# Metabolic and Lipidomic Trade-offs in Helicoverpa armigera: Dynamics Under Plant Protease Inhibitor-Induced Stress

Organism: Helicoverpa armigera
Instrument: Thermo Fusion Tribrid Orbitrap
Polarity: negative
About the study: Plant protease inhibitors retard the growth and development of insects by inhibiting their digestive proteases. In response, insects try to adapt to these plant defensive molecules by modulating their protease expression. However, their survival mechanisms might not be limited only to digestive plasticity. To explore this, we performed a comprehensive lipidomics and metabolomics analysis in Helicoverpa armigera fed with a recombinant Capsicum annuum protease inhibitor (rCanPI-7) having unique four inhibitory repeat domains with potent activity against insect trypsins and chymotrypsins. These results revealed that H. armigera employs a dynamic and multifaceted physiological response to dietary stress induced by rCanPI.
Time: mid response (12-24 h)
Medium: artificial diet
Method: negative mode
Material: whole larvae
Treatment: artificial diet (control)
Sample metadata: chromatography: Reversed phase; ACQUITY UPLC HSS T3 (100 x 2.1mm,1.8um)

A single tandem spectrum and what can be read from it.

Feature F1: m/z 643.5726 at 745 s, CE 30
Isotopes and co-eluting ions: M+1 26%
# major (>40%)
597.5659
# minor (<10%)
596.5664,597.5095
Reads as inorganic or metal-containing ion. (p = 0.80)
